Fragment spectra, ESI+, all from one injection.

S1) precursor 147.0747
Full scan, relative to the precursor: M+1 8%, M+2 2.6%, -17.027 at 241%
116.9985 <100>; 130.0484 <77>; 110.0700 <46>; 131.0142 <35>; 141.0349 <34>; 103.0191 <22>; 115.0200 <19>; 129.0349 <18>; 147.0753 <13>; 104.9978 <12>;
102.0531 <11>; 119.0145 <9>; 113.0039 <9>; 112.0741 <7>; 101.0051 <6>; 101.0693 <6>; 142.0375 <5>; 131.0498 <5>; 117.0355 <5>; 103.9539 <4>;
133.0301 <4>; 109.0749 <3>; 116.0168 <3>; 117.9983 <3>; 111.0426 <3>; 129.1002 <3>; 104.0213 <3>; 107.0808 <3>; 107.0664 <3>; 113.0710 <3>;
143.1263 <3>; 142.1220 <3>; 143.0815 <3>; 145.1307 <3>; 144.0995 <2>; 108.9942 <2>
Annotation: Tentative composition C5H11N2O3+. Another ion of the same compound would help confirm this. Much of the strong signal is not assigned to this ion. Retention time: 617 s. Collision energy 9.3.

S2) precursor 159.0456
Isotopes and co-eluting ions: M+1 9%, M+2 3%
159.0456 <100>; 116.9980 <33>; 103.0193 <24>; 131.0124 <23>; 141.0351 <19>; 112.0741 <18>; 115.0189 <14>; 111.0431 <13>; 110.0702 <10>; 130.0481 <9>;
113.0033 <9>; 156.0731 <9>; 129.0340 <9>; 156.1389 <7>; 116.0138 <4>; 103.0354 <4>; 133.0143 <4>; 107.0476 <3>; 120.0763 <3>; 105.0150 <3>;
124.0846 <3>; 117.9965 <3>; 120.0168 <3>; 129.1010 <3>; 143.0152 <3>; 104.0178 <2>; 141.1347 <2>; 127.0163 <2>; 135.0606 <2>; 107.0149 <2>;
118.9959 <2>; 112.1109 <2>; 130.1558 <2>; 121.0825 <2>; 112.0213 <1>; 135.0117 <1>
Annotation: Tentative composition C7H11O2S+. May be an in-source fragment. Retention time: 622 s. Collision energy 10.

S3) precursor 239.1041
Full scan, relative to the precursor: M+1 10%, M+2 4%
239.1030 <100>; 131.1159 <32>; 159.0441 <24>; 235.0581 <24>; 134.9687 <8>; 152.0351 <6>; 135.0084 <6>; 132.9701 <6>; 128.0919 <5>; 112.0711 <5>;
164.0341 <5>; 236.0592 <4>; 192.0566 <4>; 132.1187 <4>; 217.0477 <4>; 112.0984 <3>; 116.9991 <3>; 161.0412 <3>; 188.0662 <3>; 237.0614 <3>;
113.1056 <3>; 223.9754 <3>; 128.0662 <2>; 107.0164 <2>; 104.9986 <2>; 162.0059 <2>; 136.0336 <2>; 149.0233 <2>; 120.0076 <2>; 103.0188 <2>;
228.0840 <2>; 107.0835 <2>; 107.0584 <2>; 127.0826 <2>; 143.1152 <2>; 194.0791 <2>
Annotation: Tentative composition C8H19N2O4S+. This spectrum alone may not be enough to confirm it. Retention time: 623 s. Collision energy 17.

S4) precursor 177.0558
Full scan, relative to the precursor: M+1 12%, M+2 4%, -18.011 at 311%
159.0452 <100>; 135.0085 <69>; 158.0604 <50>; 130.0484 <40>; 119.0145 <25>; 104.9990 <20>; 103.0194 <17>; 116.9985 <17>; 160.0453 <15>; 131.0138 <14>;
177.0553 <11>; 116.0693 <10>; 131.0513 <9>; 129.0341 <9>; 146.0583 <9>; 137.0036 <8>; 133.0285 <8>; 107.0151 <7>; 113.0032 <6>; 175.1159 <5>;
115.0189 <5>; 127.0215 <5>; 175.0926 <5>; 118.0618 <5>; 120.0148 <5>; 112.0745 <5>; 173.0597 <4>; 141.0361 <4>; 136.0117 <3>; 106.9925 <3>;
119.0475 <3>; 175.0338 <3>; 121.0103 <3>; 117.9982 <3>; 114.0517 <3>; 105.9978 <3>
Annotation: Probably not a sample metabolite as such: iron adduct ion, FeC6H17O2+. Retention time: 623 s. Collision energy 11.7.

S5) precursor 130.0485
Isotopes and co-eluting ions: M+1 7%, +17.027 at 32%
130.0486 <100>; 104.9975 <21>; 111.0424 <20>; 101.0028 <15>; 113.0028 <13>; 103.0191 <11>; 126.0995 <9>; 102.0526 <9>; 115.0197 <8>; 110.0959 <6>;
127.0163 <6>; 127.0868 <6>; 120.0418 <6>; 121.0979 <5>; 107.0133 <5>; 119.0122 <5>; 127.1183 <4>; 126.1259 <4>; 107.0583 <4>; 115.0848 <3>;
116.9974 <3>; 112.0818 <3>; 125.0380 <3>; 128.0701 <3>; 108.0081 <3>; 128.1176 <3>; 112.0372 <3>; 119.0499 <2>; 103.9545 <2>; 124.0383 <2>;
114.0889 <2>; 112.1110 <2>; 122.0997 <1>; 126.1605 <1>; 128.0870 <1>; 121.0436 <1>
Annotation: Tentative composition C5H8NO3+. A better scan would help confirm this. Retention time: 623 s. Collision energy 8.

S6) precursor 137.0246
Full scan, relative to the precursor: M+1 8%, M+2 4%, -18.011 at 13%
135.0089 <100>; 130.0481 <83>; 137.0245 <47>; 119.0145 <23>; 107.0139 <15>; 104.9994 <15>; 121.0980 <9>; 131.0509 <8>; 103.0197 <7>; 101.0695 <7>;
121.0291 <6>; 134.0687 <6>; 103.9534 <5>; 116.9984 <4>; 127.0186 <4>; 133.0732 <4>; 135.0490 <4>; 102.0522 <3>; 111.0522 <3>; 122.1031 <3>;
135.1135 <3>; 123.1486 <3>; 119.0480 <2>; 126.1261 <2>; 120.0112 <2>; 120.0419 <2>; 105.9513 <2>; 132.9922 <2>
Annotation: Precursor loses H2O to 119.0145, CH2O to 107.0139, CH4O to 104.9994. Retention time: 624 s. Collision energy 8.5.

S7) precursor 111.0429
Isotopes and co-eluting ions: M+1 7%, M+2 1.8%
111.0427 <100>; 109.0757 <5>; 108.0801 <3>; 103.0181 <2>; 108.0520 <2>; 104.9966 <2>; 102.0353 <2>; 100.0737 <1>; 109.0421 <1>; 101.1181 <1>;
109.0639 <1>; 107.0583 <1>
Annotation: Not annotated. Retention time: 625 s. Collision energy 6.

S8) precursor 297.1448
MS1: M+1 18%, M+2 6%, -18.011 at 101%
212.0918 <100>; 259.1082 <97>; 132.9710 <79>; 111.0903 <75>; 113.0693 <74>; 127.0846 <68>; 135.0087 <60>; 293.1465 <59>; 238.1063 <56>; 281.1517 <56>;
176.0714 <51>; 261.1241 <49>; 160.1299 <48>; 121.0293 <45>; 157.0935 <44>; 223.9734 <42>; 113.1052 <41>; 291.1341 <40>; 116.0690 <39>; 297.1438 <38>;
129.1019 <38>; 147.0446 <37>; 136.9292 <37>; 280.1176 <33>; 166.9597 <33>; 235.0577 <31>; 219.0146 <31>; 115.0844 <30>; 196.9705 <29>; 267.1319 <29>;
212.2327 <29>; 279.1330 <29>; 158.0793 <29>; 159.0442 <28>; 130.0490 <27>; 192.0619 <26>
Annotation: Precursor loses NH3 to 280.1176, H2O to 279.1330, 2 H2O to 261.1241. Fragments with one fitting formula: 116.0690 C5H10NO2+, 113.0693 C5H9N2O+, 111.0903 C6H11N2+. Retention time: 631 s. Collision energy 21.

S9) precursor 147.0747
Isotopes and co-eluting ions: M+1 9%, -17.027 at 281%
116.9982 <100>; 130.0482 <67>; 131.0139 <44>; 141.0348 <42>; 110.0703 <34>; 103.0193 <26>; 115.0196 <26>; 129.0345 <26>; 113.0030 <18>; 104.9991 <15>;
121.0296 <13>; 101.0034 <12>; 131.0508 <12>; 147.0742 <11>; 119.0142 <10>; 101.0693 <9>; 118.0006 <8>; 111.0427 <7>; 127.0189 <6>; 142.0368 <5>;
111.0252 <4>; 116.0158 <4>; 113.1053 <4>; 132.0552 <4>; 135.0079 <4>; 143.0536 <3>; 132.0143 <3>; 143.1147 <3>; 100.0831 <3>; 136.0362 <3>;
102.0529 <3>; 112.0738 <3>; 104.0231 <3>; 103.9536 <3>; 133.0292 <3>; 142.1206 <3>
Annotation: Tentative composition C5H11N2O3+. Another ion of the same compound would help confirm this. Much of the strong signal is not assigned to this ion. Retention time: 632 s. Collision energy 9.3.

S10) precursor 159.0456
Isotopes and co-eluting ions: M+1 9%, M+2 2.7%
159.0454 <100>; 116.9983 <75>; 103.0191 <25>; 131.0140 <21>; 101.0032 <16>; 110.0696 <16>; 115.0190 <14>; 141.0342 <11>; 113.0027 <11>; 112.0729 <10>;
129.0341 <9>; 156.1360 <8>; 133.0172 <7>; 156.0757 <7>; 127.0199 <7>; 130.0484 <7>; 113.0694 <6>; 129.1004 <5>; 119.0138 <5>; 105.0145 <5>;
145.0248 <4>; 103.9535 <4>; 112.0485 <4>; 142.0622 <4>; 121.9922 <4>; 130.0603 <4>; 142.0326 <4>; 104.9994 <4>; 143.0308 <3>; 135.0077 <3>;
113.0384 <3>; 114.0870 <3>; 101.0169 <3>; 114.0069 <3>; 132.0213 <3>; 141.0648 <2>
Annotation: Precursor loses H2O to 141.0342, C2H4 to 131.0140, CH2O to 129.0341, C3H6 to 116.9983. Fragments with one fitting formula: 113.0694 C5H9N2O+, 110.0696 C5H8N3+. Retention time: 634 s. Collision energy 10.

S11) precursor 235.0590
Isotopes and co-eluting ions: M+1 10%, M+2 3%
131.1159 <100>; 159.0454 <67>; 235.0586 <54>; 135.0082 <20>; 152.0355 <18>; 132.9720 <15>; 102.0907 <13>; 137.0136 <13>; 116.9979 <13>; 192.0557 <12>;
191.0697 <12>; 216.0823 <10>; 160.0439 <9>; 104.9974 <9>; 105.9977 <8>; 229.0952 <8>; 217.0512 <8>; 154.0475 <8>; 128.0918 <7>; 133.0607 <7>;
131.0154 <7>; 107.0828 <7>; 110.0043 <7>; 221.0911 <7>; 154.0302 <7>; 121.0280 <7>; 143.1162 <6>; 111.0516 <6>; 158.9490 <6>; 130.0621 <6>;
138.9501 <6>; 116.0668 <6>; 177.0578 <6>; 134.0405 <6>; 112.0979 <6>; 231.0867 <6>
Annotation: Precursor loses CO2 to 191.0697. Fragments with one fitting formula: 102.0907 C5H12NO+. Retention time: 634 s. Collision energy 16.

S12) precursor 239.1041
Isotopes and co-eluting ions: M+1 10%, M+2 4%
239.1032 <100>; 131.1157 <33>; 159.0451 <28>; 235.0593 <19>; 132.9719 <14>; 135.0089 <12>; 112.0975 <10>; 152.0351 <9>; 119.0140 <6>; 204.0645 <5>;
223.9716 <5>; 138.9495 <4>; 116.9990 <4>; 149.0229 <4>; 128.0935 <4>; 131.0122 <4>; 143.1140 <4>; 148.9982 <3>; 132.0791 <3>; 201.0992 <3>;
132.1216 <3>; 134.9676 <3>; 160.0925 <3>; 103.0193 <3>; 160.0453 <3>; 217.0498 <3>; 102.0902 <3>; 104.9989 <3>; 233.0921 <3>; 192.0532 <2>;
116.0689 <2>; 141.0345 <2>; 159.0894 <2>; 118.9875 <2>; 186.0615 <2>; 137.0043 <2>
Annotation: Tentative composition C8H19N2O4S+. This spectrum alone may not be enough to confirm it. Retention time: 635 s. Collision energy 17.

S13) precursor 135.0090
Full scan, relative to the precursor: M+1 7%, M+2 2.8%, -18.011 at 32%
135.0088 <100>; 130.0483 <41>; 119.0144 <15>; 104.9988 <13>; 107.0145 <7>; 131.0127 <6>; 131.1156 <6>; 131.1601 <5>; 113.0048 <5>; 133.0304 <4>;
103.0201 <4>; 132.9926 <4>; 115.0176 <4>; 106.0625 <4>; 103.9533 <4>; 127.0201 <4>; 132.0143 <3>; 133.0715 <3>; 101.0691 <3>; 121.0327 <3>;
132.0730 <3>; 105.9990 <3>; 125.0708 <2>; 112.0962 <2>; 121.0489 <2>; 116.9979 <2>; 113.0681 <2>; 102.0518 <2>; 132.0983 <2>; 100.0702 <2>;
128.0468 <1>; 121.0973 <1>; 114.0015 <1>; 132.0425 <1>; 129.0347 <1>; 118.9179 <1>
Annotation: Precursor loses CO to 107.0145, CH2O to 104.9988. Retention time: 635 s. Collision energy 8.

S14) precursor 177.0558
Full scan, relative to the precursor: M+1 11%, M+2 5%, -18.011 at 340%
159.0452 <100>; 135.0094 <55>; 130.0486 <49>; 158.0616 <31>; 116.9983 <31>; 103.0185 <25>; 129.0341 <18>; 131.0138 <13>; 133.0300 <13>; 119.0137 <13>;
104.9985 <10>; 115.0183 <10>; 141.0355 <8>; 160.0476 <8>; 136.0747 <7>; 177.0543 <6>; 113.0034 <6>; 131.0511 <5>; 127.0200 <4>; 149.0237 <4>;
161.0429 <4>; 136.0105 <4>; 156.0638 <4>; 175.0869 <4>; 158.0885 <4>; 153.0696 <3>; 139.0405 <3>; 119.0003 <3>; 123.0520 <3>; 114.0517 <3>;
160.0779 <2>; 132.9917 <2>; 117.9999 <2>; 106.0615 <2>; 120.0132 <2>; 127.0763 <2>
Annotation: Probably not a sample metabolite as such: iron adduct ion, FeC6H17O2+. Retention time: 635 s. Collision energy 11.7.

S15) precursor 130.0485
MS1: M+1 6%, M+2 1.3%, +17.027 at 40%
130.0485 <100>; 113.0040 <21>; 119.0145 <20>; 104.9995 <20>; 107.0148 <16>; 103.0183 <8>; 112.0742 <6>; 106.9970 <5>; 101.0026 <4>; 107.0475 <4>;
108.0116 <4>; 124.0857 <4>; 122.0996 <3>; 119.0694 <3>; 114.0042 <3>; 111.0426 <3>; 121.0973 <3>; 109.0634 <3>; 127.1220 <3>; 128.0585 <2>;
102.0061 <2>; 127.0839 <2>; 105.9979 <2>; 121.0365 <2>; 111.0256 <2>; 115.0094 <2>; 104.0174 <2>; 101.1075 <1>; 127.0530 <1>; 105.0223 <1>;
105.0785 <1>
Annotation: Tentative composition C5H8NO3+. A better scan would help confirm this. Retention time: 635 s. Collision energy 8.

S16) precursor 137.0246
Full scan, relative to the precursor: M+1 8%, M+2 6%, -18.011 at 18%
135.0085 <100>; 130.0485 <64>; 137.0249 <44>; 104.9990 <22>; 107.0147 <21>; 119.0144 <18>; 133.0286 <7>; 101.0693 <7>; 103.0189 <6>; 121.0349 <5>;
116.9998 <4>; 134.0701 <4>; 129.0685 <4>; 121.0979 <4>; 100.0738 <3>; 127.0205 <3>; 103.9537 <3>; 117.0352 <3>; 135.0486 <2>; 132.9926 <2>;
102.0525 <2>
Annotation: Precursor loses H2O to 119.0144, CH2O to 107.0147, CH4O to 104.9990. Retention time: 636 s. Collision energy 8.5.

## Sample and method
Sample origin: Homo sapiens
Mass spectrometer: Agilent 6550 QTOF
This injection: material: follicular fluid; method: HILIC positive mode; sample source: Follicular fluid; fertility status: Control
Dataset: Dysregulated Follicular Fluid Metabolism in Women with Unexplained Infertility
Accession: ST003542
